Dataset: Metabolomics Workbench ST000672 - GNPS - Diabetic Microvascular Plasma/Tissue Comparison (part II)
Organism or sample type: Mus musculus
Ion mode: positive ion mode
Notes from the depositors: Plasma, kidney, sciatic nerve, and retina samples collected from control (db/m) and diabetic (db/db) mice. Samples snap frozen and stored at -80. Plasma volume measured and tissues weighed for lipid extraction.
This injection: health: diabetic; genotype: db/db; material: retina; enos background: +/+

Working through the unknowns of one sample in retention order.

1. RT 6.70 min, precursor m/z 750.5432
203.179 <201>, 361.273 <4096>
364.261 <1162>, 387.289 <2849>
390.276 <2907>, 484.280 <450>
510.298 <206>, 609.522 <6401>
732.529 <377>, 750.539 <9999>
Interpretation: Ion formula C43H77NO7P+; adduct and structure open. Class: Glycerophospholipids. Confidence 0.99.
Annotated peaks: 750.539: C43H77NO7P+ precursor; 732.529: C43H75NO6P+ (H2O lost); 484.280: C25H43NO6P+; 390.276: C20H41NO4P+; 387.289: C25H39O3+; 361.273: C23H37O3+

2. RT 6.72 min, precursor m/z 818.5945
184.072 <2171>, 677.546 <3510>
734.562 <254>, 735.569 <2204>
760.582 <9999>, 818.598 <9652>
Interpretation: A weak lead: PC O-40:8, C48H82NO7P, [M+H]+. What was isolated is the M+2 isotope of that ion. Confidence 0.65.

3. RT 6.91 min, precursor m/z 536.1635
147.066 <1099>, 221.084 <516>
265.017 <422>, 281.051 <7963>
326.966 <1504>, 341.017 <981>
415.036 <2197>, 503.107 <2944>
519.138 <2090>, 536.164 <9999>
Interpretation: Reads as siloxane background ion. Confidence 0.95.

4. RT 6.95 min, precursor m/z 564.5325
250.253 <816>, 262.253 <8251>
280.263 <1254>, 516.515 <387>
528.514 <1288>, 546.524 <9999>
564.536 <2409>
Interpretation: A weak lead: Cer 36:2;O2, C36H69NO3, [M+H]+. Confidence 0.58.
Annotated peaks: 564.536: C36H70NO3+ precursor; 546.524: C36H68NO2+ (H2O lost); 528.514: C36H66NO+ (2 H2O lost); 280.263: C18H34NO+; 262.253: C18H32N+; 250.253: C17H32N+

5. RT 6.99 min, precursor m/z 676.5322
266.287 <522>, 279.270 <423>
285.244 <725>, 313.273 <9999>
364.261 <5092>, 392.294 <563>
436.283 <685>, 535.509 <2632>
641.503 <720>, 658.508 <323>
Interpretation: A weak lead: PE O-32:1, C37H74NO7P, [M+H]+. Confidence 0.62.
Annotated peaks: 535.509: C35H67O3+; 436.283: C21H43NO6P+; 392.294: C20H43NO4P+; 313.273: C19H37O3+; 279.270: C19H35O+

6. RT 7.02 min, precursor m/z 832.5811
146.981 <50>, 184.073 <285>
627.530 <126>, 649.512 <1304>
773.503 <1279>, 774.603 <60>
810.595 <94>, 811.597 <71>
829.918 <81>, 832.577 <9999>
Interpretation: C46H84NNaO8P+; most likely C46H84NO8P as [M+Na]+. No structure assigned. Class: Glycerophospholipids. Confidence 0.80.

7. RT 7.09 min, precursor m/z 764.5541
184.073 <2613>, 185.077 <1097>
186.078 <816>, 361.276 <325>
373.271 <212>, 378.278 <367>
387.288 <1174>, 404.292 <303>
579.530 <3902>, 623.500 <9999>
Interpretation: C44H79NO7P+; most likely C44H78NO7P as [M+H]+. No structure assigned. A better scan would help confirm this. Confidence 0.79.
Annotated peaks: 387.288: C25H39O3+; 184.073: C5H15NO4P+

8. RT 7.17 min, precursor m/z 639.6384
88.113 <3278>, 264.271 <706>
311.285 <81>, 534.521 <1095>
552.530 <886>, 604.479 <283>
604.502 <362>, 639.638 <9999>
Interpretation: Small ions: 88.113 C5H14N+. Ranked ion formulas (unconfirmed): C40H83N2O3+ (score 0.17, explains 28%).

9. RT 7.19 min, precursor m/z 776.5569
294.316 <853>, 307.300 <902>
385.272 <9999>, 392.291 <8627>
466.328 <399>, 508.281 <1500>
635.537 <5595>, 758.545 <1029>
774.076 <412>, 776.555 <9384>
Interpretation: A weak lead: PE O-40:7, C45H78NO7P, [M+H]+. Confidence 0.51.
Annotated peaks: 776.555: C45H79NO7P+ precursor; 758.545: C45H77NO6P+ (H2O lost); 508.281: C27H43NO6P+; 392.291: C20H43NO4P+; 307.300: C21H39O+; 294.316: C20H40N+

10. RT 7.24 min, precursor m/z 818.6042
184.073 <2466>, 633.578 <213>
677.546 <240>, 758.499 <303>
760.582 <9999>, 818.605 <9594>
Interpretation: A weak lead: PC O-40:7, C48H84NO7P, [M+H]+. Confidence 0.70.
Annotated peaks: 818.605: C48H85NO7P+ precursor; 760.582: C46H81O6P+•; 184.073: C5H15NO4P+

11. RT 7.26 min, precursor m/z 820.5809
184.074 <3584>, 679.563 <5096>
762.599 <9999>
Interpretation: Best ion formula, uncertain: C47H83NO8P+.

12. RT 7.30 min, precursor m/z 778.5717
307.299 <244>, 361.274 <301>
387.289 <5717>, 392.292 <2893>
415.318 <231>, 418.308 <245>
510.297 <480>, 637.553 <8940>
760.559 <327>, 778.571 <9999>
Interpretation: Ion formula C45H81NO7P+; adduct and structure open.

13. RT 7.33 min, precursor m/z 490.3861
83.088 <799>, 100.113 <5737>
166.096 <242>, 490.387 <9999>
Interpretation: Ion formula C30H52NO4+; adduct and structure open. Class: Steroids and steroid derivatives. A better scan would help confirm this. Confidence 0.94.
Annotated peaks: 490.387: C30H52NO4+ precursor; 100.113: C6H14N+

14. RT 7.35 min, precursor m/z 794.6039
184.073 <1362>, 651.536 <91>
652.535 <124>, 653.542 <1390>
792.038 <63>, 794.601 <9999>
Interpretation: Best ion formula, uncertain: C44H86NNaO7P+. Another ion of the same compound would help confirm this. Confidence 0.70.

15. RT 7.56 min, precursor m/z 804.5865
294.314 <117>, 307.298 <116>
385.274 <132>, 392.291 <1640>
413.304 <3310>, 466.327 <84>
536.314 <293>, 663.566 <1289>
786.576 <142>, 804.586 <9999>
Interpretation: A weak lead: PE O-42:7, C47H82NO7P, [M+H]+. Confidence 0.63.
Annotated peaks: 804.586: C47H83NO7P+ precursor; 786.576: C47H81NO6P+ (H2O lost); 536.314: C29H47NO6P+; 392.291: C20H43NO4P+

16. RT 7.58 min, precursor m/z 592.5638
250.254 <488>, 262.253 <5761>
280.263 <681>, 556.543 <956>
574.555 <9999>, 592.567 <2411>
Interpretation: A weak lead: Cer 38:2;O2, C38H73NO3, [M+H]+. Confidence 0.59.
Annotated peaks: 592.567: C38H74NO3+ precursor; 574.555: C38H72NO2+ (H2O lost); 556.543: C38H70NO+ (2 H2O lost); 280.263: C18H34NO+; 262.253: C18H32N+; 250.254: C17H32N+

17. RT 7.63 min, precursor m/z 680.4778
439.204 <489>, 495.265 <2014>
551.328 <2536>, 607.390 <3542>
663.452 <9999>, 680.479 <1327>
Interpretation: [M+NH4]+ of C42H63O4P; probably Tris(2,4-di-tert-butylphenyl)phosphate, CC(C)(C)c1ccc(OP(=O)(Oc2ccc(C(C)(C)C)cc2C(C)(C)C)Oc2ccc(C(C)(C)C)cc2C(C)(C)C)c(C(C)(C)C)c1 or a near isomer. Class: Organic phosphoric acids and derivatives. Confidence 0.78.
Chance of each structure for C42H63O4P [M+NH4]+: Tris(2,4-di-tert-butylphenyl)phosphate, CC(C)(C)c1ccc(OP(=O)(Oc2ccc(C(C)(C)C)cc2C(C)(C)C)Oc2ccc(C(C)(C)C)cc2C(C)(C)C)c(C(C)(C)C)c1: 0.36; tris(3,5-ditert-butylphenyl) phosphate, CC(C)(C)c1cc(OP(=O)(Oc2cc(C(C)(C)C)cc(C(C)(C)C)c2)Oc2cc(C(C)(C)C)cc(C(C)(C)C)c2)cc(C(C)(C)C)c1: 0.04; none of these: 0.60
Annotated peaks: 680.479: C42H67NO4P+ precursor; 663.452: C42H64O4P+ (NH3 lost); 607.390: C38H56O4P+ (C4H11N lost); 551.328: C34H48O4P+; 495.265: C30H40O4P+; 439.204: C26H32O4P+

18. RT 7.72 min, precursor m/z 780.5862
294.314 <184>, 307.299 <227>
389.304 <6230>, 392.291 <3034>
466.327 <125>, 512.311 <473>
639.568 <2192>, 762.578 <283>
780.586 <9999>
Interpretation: A weak lead: PE O-40:5, C45H82NO7P, [M+H]+. Confidence 0.52.
Annotated peaks: 780.586: C45H83NO7P+ precursor; 762.578: C45H81NO6P+ (H2O lost); 639.568: C43H75O3+; 512.311: C27H47NO6P+; 392.291: C20H43NO4P+; 389.304: C25H41O3+

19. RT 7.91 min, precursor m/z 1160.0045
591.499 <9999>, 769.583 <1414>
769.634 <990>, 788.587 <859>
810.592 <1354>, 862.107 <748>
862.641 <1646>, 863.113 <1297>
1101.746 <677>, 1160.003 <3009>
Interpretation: Best ion formula, uncertain: C70H136NaO10+. Another ion of the same compound would help confirm this.

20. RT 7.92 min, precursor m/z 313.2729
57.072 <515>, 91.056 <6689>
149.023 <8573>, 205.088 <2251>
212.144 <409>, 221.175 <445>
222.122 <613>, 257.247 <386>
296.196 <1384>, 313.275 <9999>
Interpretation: Best ion formula, uncertain: C19H37O3+. Possibly formed in the source.

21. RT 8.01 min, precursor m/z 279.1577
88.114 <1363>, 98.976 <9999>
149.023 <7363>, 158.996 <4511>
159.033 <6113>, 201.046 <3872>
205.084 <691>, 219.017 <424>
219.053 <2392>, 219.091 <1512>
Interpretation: Best ion formula, uncertain: C16H23O4+. Possibly formed in the source. Much of the strong signal is not assigned to this ion.

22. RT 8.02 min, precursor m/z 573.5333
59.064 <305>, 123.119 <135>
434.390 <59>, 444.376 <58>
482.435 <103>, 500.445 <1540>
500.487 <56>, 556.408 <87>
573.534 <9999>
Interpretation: Ranked ion formulas (unconfirmed): C37H69N2O2+ (score 0.26, explains 42%).

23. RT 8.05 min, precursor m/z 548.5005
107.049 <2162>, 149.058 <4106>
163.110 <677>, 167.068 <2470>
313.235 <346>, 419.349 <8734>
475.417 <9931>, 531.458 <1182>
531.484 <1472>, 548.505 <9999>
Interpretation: [M+NH4]+ of C35H62O3; probably Irganox 1076, CCCCCCCCCCCCCCCCCCOC(=O)CCc1cc(C(C)(C)C)c(O)c(C(C)(C)C)c1 or a near isomer. Class: Fatty Acyls. A better scan would help confirm this. Confidence 0.70.
Chance of each structure for C35H62O3 [M+NH4]+: Irganox 1076, CCCCCCCCCCCCCCCCCCOC(=O)CCc1cc(C(C)(C)C)c(O)c(C(C)(C)C)c1: 0.70; none of these: 0.30
Annotated peaks: 548.505: C35H66NO3+ precursor; 475.417: C31H55O3+ (C4H11N lost); 419.349: C27H47O3+; 107.049: C7H7O+

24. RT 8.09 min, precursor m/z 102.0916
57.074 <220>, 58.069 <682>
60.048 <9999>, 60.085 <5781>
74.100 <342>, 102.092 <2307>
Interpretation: Best ion formula, uncertain: C5H12NO+.

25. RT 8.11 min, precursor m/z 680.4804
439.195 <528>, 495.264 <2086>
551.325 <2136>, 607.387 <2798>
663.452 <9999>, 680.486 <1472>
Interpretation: [M+NH4]+ of C42H63O4P; probably Tris(2,4-di-tert-butylphenyl)phosphate, CC(C)(C)c1ccc(OP(=O)(Oc2ccc(C(C)(C)C)cc2C(C)(C)C)Oc2ccc(C(C)(C)C)cc2C(C)(C)C)c(C(C)(C)C)c1 or a near isomer. Class: Organic phosphoric acids and derivatives. Confidence 0.78.
Chance of each structure for C42H63O4P [M+NH4]+: Tris(2,4-di-tert-butylphenyl)phosphate, CC(C)(C)c1ccc(OP(=O)(Oc2ccc(C(C)(C)C)cc2C(C)(C)C)Oc2ccc(C(C)(C)C)cc2C(C)(C)C)c(C(C)(C)C)c1: 0.36; tris(3,5-ditert-butylphenyl) phosphate, CC(C)(C)c1cc(OP(=O)(Oc2cc(C(C)(C)C)cc(C(C)(C)C)c2)Oc2cc(C(C)(C)C)cc(C(C)(C)C)c2)cc(C(C)(C)C)c1: 0.04; none of these: 0.60
Annotated peaks: 680.486: C42H67NO4P+ precursor; 663.452: C42H64O4P+ (NH3 lost); 607.387: C38H56O4P+ (C4H11N lost); 551.325: C34H48O4P+; 495.264: C30H40O4P+

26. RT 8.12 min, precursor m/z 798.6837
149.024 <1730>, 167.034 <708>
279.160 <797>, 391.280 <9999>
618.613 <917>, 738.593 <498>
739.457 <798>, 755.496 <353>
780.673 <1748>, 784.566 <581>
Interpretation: Ion formula C47H92NO8+; adduct and structure open. A better scan would help confirm this.

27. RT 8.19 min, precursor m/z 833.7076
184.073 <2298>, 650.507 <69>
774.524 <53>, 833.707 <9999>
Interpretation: Best ion formula, uncertain: C47H98N2O7P+. Confidence 0.82.
Annotated peaks: 833.707: C47H98N2O7P+ precursor; 184.073: C5H15NO4P+

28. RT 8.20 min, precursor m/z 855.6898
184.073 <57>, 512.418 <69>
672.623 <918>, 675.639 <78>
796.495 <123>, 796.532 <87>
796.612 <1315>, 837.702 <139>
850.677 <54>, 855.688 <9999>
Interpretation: Ion formula C47H97N2NaO7P+; adduct and structure open.

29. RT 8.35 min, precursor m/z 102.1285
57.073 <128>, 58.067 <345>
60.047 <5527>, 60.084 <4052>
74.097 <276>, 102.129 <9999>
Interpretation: Best ion formula, uncertain: C6H16N+.

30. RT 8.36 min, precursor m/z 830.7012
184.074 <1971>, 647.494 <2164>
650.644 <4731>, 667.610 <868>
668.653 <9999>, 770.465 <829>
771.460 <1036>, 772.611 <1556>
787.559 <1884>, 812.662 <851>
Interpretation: C48H96NO9+; most likely C48H95NO9 as [M+H]+. No structure assigned. Confidence 0.80.
Annotated peaks: 668.653: C42H86NO4+; 650.644: C42H84NO3+; 184.074: C9H12O4+•

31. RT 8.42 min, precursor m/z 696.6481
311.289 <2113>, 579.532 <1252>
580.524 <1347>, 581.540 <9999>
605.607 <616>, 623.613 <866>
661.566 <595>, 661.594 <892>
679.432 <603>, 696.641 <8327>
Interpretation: Best ion formula, uncertain: C43H86NO5+. A better scan would help confirm this. Confidence 0.68.
Chance of each structure for C43H85NO5 [M+H]+: CC(C)CCC(COC(=O)CCCCCCCC(CCCCCCCC(=O)OCC(CCC(C)C)C(C)C)OCCCCN(C)C)C(C)C: 0.18; none of these: 0.82
Annotated peaks: 579.532: C37H71O4+

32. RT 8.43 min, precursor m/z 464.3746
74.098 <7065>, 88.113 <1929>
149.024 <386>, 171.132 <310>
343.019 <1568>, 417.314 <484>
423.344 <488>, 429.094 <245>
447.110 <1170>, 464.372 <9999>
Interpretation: Best ion formula, uncertain: C28H50NO4+. A better scan would help confirm this.

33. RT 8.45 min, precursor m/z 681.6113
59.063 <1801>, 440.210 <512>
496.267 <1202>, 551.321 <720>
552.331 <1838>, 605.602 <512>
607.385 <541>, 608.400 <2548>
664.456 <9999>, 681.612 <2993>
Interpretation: Best ion formula, uncertain: C41H81N2O5+. Another ion of the same compound would help confirm this.

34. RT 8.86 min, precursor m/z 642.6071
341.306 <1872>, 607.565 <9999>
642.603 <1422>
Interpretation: Best ion formula, uncertain: C39H80NO5+.
Annotated peaks: 642.603: C39H80NO5+ precursor; 607.565: C39H75O4+ (H2O + NH3 lost); 341.306: C21H41O3+
